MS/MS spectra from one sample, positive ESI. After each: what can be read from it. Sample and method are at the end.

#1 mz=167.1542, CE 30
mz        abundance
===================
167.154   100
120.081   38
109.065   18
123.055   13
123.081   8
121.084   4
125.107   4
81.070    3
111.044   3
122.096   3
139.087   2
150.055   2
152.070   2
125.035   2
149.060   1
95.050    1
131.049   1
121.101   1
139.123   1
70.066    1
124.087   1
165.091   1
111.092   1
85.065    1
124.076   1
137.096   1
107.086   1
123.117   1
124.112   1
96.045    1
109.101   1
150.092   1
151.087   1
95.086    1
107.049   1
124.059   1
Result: The ion is C10H19N2+. Another ion of the same compound would help confirm this. The spectrum may be mixed. RT = 958 s

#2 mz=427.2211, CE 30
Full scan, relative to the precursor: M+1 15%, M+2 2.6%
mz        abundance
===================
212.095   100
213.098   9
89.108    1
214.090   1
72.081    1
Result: Candidate ion formulas, none certain: C25H32FN2OS+ 0.52. The first would be C25H31FN2OS as [M+H]+. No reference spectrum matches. RT = 952 s

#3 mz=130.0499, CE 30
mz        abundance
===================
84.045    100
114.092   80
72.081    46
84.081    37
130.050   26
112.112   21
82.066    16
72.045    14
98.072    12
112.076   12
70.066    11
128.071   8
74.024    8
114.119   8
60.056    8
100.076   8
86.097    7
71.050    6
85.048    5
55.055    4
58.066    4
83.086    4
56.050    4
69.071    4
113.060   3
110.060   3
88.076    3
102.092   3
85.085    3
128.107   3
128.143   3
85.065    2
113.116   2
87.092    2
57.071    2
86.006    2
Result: C5H8NO3+; most likely C5H7NO3 as [M+H]+. No structure assigned. The spectrum may be mixed. RT = 958 s

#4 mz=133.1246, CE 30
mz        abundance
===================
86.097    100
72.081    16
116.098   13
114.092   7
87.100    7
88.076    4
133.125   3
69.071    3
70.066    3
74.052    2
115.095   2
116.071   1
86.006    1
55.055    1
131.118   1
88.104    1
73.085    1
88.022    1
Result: The ion is C6H15N2O+. Class: Carboxylic acids and derivatives. The selected precursor is its M+2 isotope peak. (p = 0.93) The spectrum may be mixed. RT = 954 s

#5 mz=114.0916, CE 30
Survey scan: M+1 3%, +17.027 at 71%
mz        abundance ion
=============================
72.082    100       C4H10N+ loss of C2H2O
114.092   84        precursor
70.066    73        C4H8N+ loss of C2H4O
96.081    45        C6H10N+ loss of H2O
95.061    37
112.087   19
55.055    14        C4H7+ loss of C2H5NO
98.097    11
58.066    10        C3H8N+ loss of C3H4O
68.050    8         C4H6N+ loss of C2H6O
97.065    8
112.076   7
69.071    7         C5H9+ loss of CH3NO
74.097    5
86.061    4         C4H8NO+ loss of C2H4
97.076    4
83.061    4
112.112   3
56.050    3
79.055    3
71.069    3
97.084    3
112.095   3
84.081    3
98.060    2
57.034    2
72.045    2
67.055    2
73.066    2
94.066    2
85.040    2
86.097    2
71.086    1
69.034    1
112.051   1
71.061    1
Result: C6H12NO+; most likely C6H11NO as [M+H]+. No structure assigned. (p = 0.75). RT = 956 s

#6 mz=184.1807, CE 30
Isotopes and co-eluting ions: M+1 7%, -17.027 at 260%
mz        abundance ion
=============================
113.108   100       C6H13N2+ loss of C4H9N
72.081    78        C4H10N+
141.138   52        C8H17N2+ loss of C2H5N
139.123   50        C8H15N2+ loss of C2H7N
169.097   37
184.181   27        precursor
74.097    18        C4H12N+
70.066    14        C4H8N+
167.081   14
96.081    10        C6H10N+ loss of C4H12N2
123.081   10
98.097    10        C6H12N+ loss of C4H10N2
123.117   9         C9H15+ loss of CH7N3
140.126   8
113.035   8
84.081    8         C5H10N+
114.111   7
109.065   7
139.087   7
121.101   7
165.091   6
114.092   6
110.060   6
155.081   5
105.034   5
137.096   5
111.092   5         C6H11N2+ loss of C4H11N
140.143   5         C9H18N+ loss of CH4N2
167.106   5
168.113   4
95.086    3
69.071    3
81.070    2
168.102   2
136.076   2
58.066    2
Result: C10H22N3+; most likely C10H21N3 as [M+H]+. No structure assigned. (p = 0.74). RT = 959 s

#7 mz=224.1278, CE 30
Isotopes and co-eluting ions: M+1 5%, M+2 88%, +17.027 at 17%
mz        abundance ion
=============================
224.128   100       precursor
165.055   40        C9H9O3+ loss of C3H9N
209.092   38
139.086   15
121.065   14        C8H9O+
167.081   14
84.081    13        C5H10N+
58.066    12        C3H8N+
93.070    10        C7H9+
72.082    7         C4H10N+
60.082    7         C3H10N+
178.061   6
166.058   5
79.055    4         C6H7+
70.066    3         C4H8N+
208.108   2
149.023   2
119.049   2
57.071    2
178.122   2
207.113   2
123.081   1
69.071    1
198.123   1
123.124   1
153.138   1
129.102   1
222.112   1
67.055    1
84.045    1
191.081   1
179.118   1
214.055   1
125.071   1
194.086   1
100.076   1
Result: The ion is C12H18NO3+. This scan alone may not settle the call. (p = 0.97). RT = 956 s

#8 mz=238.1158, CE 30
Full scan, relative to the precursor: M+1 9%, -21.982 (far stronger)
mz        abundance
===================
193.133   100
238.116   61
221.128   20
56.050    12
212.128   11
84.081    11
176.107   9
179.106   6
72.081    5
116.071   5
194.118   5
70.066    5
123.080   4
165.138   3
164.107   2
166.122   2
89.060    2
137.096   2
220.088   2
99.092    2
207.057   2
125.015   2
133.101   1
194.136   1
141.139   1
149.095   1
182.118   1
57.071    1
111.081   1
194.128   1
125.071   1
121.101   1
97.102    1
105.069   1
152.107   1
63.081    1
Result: The ion is C9H17N3NaO3+. Another ion of the same compound would help confirm this. Much of the strong signal is not assigned to this ion. RT = 959 s

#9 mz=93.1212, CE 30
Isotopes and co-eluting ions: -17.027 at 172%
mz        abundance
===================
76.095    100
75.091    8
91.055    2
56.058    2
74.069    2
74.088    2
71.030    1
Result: Precursor loses NH3 to 76.095. No confident formula. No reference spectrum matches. RT = 954 s

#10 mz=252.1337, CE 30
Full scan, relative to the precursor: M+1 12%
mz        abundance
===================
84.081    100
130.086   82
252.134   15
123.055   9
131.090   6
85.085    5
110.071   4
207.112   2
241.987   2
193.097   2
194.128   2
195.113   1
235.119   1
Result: Candidate ion formulas, none certain: C12H18N3O3+ 0.88. The first would be C12H17N3O3 as [M+H]+. If C12H18N3O3+: main product ions: 130.086 C6H12NO2+, 123.055 C6H7N2O+, 110.071 C5H8N3+, 84.081 C5H10N+. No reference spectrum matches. RT = 960 s

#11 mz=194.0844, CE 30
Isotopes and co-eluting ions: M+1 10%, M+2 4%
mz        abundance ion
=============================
194.084   100       precursor
72.081    48        C4H10N+
123.011   17        C3H7O3S+ loss of C4H9N
167.070   3
135.044   2
73.085    2
71.074    2
141.021   2
95.050    1
148.039   1
146.027   1
58.066    1
137.096   1
147.080   1
59.050    1
89.060    1
84.081    1
149.060   1
Result: Ion formula probably C7H16NO3S+. (p = 0.77). RT = 957 s

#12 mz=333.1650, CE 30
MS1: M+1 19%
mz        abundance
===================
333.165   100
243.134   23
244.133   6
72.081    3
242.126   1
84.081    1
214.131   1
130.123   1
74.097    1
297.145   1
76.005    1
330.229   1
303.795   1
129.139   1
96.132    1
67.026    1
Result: Candidate ion formulas, none certain: C14H25N2O7+ 0.62. The first would be C14H24N2O7 as [M+H]+. If C14H25N2O7+: fragments: 243.134 C11H19N2O4+, 84.081 C5H10N+, 72.081 C4H10N+. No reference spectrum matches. RT = 955 s

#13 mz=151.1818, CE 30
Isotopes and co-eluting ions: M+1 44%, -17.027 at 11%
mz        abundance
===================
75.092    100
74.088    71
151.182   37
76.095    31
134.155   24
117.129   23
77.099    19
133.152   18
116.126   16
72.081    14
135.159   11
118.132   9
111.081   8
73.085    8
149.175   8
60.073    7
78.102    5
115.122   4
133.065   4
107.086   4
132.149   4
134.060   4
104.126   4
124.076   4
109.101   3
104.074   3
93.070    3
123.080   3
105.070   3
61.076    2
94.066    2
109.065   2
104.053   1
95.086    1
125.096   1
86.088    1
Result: Precursor loses NH3 to 134.155. No confident formula. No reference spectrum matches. RT = 952 s

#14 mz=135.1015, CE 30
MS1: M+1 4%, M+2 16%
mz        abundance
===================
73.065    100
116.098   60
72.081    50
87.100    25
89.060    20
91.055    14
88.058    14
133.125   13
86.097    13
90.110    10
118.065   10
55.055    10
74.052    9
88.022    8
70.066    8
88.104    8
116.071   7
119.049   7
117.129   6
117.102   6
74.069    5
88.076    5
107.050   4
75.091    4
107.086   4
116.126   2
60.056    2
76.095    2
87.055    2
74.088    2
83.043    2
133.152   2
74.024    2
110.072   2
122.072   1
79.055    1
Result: Precursor loses C2H6O to 89.060. Fragments with one fitting formula: 89.060 C4H9O2+, 86.097 C5H12N+, 73.065 C4H9O+, 72.081 C4H10N+, 70.066 C4H8N+. No confident formula. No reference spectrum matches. RT = 956 s

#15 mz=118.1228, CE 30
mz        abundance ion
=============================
72.081    100       C4H10N+ loss of C2H6O
118.123   13        precursor
100.076   11
55.055    7         C4H7+ loss of C2H9NO
100.112   7         C6H14N+ loss of H2O
73.085    6
101.060   4
58.066    2
56.050    2
116.071   1
70.066    1
Result: C6H16NO+; most likely C6H15NO as [M+H]+. No structure assigned. This scan alone may not settle the call. (p = 0.89) The spectrum may be mixed. RT = 957 s.
Chance of each structure for C6H15NO [M+H]+: N,N-Diethylethanolamine, CCN(CC)CCO: 0.37; not listed: 0.63

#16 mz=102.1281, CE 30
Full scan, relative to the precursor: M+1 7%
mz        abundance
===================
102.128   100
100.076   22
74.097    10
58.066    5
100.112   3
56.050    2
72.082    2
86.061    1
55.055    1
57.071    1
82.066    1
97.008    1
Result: Ion formula probably C6H16N+. RT = 954 s

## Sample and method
Organism or sample type: Mus musculus gut microbiota
Acquired on: Thermo Q Exactive Orbitrap
Study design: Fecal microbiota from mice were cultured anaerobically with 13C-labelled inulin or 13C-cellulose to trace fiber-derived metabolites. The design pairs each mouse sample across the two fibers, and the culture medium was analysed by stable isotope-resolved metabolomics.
Sample: method: HILIC positive mode; dose: 4 g/L; material: culture medium of fecal microbiota; time: 24 h; treatment: 13C-cellulose
Data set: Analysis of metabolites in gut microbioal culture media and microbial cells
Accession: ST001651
